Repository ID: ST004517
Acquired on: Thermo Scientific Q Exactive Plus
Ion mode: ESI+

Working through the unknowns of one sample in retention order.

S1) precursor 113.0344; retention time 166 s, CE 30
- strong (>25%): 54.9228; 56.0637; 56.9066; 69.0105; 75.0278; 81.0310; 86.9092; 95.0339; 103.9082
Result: Ion formula probably C4H5N2O2+. Much of the strong signal is not assigned to this ion. The spectrum may be mixed.

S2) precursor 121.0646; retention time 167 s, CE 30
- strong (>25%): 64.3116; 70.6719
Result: Ion formula probably C8H9O+. Possibly formed in the source. Much of the strong signal is not assigned to this ion. The spectrum may be mixed.

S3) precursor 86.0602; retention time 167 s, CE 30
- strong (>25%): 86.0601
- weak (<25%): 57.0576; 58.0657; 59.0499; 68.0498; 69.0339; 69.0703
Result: C4H8NO+; most likely C4H7NO as [M+H]+. No structure assigned. Confidence 0.94. The spectrum may be mixed.
Candidates, with the chance of each: 2-Pyrrolidinone, OC1=NCCC1 as [M+H]+ 0.12 | gamma-Aminobutyric acid, NCCCC(=O)O as [M+H-H2O]+ 0.04 | not listed 0.84
Peak assignments: 58.0657 C3H8N+ | 59.0499 C3H7O+ | 68.0498 C4H6N+ | 69.0339 C4H5O+ | 86.0601 C4H8NO+ (precursor)

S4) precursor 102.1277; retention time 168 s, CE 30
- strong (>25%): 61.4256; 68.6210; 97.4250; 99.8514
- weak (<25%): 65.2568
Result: Ion formula probably C6H16N+. This scan alone may not settle the call. Much of the strong signal is not assigned to this ion. The spectrum may be mixed.

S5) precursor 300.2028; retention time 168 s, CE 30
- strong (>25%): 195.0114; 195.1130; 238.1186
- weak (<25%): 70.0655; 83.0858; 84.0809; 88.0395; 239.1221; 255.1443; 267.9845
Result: Small ions: 88.0395 C3H6NO2+, 84.0809 C5H10N+, 83.0858 C6H11+, 70.0655 C4H8N+.

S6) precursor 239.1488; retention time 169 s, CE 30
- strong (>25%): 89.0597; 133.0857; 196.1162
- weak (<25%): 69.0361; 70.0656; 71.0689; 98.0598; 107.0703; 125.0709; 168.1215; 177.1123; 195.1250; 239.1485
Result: Small ions: 133.0857 C6H13O3+, 125.0709 C6H9N2O+, 89.0597 C4H9O2+, 70.0656 C4H8N+.

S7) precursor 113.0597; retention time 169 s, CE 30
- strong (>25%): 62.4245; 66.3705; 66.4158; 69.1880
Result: Ion formula probably C6H9O2+. This scan alone may not settle the call. Much of the strong signal is not assigned to this ion. The spectrum may be mixed.

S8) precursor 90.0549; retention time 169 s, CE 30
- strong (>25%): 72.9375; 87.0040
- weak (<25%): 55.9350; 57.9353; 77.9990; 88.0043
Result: Composition C3H8NO2+; not identified further. Much of the strong signal is not assigned to this ion.

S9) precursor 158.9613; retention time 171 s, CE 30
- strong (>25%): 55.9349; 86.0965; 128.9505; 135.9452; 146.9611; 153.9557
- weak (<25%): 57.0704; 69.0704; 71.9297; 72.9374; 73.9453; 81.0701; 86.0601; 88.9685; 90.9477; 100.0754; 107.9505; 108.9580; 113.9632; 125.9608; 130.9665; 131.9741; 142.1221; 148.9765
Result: Reads as inorganic or metal-containing ion. Confidence 0.80.

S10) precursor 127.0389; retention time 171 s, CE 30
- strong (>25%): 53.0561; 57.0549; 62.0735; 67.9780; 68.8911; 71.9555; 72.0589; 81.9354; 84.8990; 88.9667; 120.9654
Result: Ion formula probably C6H7O3+. Much of the strong signal is not assigned to this ion.

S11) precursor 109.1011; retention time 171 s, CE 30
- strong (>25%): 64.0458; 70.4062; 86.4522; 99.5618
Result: Composition C8H13+; not identified further. Possibly formed in the source. Much of the strong signal is not assigned to this ion.

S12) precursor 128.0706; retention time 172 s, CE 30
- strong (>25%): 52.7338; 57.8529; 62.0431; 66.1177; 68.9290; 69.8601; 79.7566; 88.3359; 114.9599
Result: Ion formula probably C6H10NO2+. Much of the strong signal is not assigned to this ion. The spectrum may be mixed.

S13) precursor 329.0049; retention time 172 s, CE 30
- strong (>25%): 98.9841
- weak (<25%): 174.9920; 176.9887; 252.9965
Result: Ion formula probably C9H19Cl3O4P+. The selected precursor is its M+2 isotope peak. Confidence 0.78.

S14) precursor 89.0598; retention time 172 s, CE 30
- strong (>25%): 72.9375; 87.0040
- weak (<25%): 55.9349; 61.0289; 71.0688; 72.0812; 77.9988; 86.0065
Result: Composition C4H9O2+; not identified further. This scan alone may not settle the call. Much of the strong signal is not assigned to this ion. The spectrum may be mixed.

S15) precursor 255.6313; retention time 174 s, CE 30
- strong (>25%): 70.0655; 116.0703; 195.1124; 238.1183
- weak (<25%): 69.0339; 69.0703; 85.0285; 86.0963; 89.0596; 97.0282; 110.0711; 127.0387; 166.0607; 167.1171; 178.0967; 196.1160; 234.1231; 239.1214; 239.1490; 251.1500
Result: No confident match or formula. The spectrum may be mixed.

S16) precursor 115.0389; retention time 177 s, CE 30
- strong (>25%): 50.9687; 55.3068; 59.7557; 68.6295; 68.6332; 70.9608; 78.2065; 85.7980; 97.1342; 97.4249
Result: Ion formula probably C5H7O3+. Possibly formed in the source. Much of the strong signal is not assigned to this ion. The spectrum may be mixed.
